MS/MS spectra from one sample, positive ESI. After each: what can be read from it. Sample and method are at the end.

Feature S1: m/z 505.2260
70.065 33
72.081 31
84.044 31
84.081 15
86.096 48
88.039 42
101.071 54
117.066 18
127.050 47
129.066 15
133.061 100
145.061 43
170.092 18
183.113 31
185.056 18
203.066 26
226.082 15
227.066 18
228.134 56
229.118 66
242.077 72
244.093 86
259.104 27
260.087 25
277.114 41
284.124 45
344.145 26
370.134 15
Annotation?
Fragments with one fitting formula: 170.092 C7H12N3O2+, 145.061 C5H9N2O3+, 129.066 C5H9N2O2+, 127.050 C5H7N2O2+, 117.066 C4H9N2O2+, 101.071 C4H9N2O+, 88.039 C3H6NO2+, 86.096 C5H12N+, 84.081 C5H10N+, 84.044 C4H6NO+, 72.081 C4H10N+, 70.065 C4H8N+. Retention 123 s.

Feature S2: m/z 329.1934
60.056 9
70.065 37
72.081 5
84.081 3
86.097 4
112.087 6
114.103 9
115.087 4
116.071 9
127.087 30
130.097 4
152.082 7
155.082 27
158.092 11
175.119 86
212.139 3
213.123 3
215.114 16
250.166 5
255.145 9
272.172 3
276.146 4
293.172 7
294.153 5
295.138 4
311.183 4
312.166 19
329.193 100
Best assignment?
[M+H]+ of C13H24N6O4; a weak lead is H-Gly-Pro-Arg-OH, NCC(=O)N1CCCC1C(=O)NC(CCCN=C(N)N)C(=O)O or something close to it. Estimated probability 0.52. Retention 123 s.
Peaks: 329.193 precursor; 312.166 C13H22N5O4+; 311.183 C13H23N6O3+; 293.172 C13H21N6O2+; 276.146 C13H18N5O2+; 255.145 C11H19N4O3+; 250.166 C12H20N5O+; 215.114 C8H15N4O3+; 175.119 C6H15N4O2+; 158.092 C6H12N3O2+; 155.082 C7H11N2O2+; 152.082 C7H10N3O+; 130.097 C5H12N3O+; 127.087 C6H11N2O+; 116.071 C5H10NO2+; 115.087 C5H11N2O+; 114.103 C5H12N3+; 112.087 C5H10N3+; 86.097 C5H12N+; 72.081 C4H10N+; 70.065 C4H8N+
Candidates for C13H24N6O4 [M+H]+, with the chance of each: H-Gly-Pro-Arg-OH, NCC(=O)N1CCCC1C(=O)NC(CCCN=C(N)N)C(=O)O, p=43%; none of these, p=57%

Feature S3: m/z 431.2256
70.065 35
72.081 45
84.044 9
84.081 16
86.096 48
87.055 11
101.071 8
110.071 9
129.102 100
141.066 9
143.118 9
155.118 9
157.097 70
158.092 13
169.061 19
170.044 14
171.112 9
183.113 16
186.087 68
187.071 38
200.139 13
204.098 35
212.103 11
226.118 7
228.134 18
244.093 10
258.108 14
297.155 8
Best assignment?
Likely formula C17H30N6O7 ([M+H]+, ion C17H31N6O7+). This scan alone may not settle the call. Estimated probability 0.81. Retention 125 s.
Peaks: 297.155 C13H21N4O4+; 258.108 C10H16N3O5+; 244.093 C9H14N3O5+; 228.134 C10H18N3O3+; 226.118 C10H16N3O3+; 212.103 C9H14N3O3+; 204.098 C7H14N3O4+; 200.139 C9H18N3O2+; 187.071 C7H11N2O4+; 186.087 C7H12N3O3+; 183.113 C9H15N2O2+; 171.112 C8H15N2O2+; 170.044 C7H8NO4+; 169.061 C7H9N2O3+; 158.092 C6H12N3O2+; 157.097 C7H13N2O2+; 155.118 C8H15N2O+; 143.118 C7H15N2O+; 141.066 C6H9N2O2+; 129.102 C6H13N2O+; 110.071 C5H8N3+; 101.071 C4H9N2O+; 87.055 C3H7N2O+; 86.096 C5H12N+; 84.081 C5H10N+; 84.044 C4H6NO+; 72.081 C4H10N+; 70.065 C4H8N+
Candidates for C17H30N6O7 [M+H]+, with the chance of each: CC(NC(=O)C(CCC(N)=O)NC(=O)CN)C(=O)NCC(=O)NC(C(=O)O)C(C)C (in silico), p=10%; CC(NC(=O)CN)C(=O)NCC(=O)NC(C)C(=O)NCC(=O)NC(C(=O)O)C(C)C, p=3%; none of these, p=87%

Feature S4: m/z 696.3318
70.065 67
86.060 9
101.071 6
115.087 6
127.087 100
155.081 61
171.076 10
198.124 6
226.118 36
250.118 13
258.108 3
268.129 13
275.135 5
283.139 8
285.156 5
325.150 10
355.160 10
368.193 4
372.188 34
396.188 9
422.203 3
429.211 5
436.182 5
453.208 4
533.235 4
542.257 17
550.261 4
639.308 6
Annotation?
Likely formula C29H45N9O11 ([M+H]+, ion C29H46N9O11+). Estimated probability 0.83. Retention 128 s.
Peaks: 639.308 C27H43N8O10+; 550.261 C24H36N7O8+; 542.257 C22H36N7O9+; 533.235 C24H33N6O8+; 285.156 C12H21N4O4+; 275.135 C10H19N4O5+; 268.129 C12H18N3O4+; 250.118 C12H16N3O3+; 226.118 C10H16N3O3+; 198.124 C9H16N3O2+; 171.076 C7H11N2O3+; 155.081 C7H11N2O2+; 127.087 C6H11N2O+; 115.087 C5H11N2O+; 101.071 C4H9N2O+; 86.060 C4H8NO+; 70.065 C4H8N+
Candidates for C29H45N9O11 [M+H]+, with the chance of each: CC(NC(=O)CNC(=O)C(CCC(N)=O)NC(=O)C1CCCN1C(=O)CNC(=O)C1CC(O)CN1C(=O)C1CCCN1C(=O)CN)C(=O)O (in silico), p=21%; none of these, p=79%

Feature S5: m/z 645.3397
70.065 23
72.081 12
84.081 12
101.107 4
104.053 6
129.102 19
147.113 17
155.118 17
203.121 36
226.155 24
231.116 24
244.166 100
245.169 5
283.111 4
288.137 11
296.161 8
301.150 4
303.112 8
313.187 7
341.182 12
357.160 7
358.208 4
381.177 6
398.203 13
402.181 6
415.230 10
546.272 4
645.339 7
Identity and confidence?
Likely formula C26H45N9O10 ([M+H]+, ion C26H46N9O10+). The selected precursor is its M+1 isotope peak. Estimated probability 0.82. Retention 129 s.

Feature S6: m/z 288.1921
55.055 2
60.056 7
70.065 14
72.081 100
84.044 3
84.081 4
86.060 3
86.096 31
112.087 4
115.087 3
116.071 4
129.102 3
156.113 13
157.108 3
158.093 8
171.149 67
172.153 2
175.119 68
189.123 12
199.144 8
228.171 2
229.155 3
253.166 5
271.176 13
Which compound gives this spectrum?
Likely formula C13H25N3O4 ([M+H]+, ion C13H26N3O4+). This scan alone may not settle the call. Estimated probability 0.75. Retention 129 s.
Peaks: 199.144 C10H19N2O2+; 189.123 C8H17N2O3+; 171.149 C9H19N2O+; 158.093 C6H12N3O2+; 156.113 C7H14N3O+; 116.071 C5H10NO2+; 112.087 C5H10N3+; 86.096 C5H12N+; 72.081 C4H10N+; 70.065 C4H8N+
Candidates for C13H25N3O4 [M+H]+, with the chance of each: Val-Val-Ala, CC(NC(=O)C(NC(=O)C(N)C(C)C)C(C)C)C(=O)O, p=19%; Val-Ala-Val, CC(NC(=O)C(N)C(C)C)C(=O)NC(C(=O)O)C(C)C, p=5%; none of these, p=76%

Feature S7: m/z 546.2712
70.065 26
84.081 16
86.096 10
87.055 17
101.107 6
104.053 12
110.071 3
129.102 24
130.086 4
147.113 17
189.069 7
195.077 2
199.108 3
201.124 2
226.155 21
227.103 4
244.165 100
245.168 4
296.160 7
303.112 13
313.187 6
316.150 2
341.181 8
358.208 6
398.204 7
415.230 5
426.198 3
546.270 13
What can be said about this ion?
Fragments with one fitting formula: 147.113 C6H15N2O2+, 129.102 C6H13N2O+, 101.107 C5H13N2+, 87.055 C3H7N2O+, 86.096 C5H12N+, 84.081 C5H10N+, 70.065 C4H8N+. Retention 129 s.

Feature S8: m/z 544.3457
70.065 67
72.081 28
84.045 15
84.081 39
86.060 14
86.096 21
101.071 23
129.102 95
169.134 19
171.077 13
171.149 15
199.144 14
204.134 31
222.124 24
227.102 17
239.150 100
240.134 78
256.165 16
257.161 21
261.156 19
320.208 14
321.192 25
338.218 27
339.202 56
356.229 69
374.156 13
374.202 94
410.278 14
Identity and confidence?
Tentative composition C24H46N7O7+. Estimated probability 0.56. Retention 132 s.
Peaks: 374.202 C15H28N5O6+; 374.156 C13H22N6O7+•; 356.229 C16H30N5O4+; 339.202 C16H27N4O4+; 261.156 C10H21N4O4+; 257.161 C11H21N4O3+; 256.165 C12H22N3O3+; 240.134 C11H18N3O3+; 239.150 C11H19N4O2+; 227.102 C10H15N2O4+; 222.124 C11H16N3O2+; 204.134 C8H18N3O3+; 199.144 C10H19N2O2+; 171.149 C9H19N2O+; 171.077 C7H11N2O3+; 169.134 C9H17N2O+; 129.102 C6H13N2O+; 101.071 C4H9N2O+; 86.096 C5H12N+; 86.060 C4H8NO+; 84.081 C5H10N+; 84.045 C4H6NO+; 72.081 C4H10N+; 70.065 C4H8N+

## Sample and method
Species named by the depositors: Mammalia
MS platform: Q Exactive
Run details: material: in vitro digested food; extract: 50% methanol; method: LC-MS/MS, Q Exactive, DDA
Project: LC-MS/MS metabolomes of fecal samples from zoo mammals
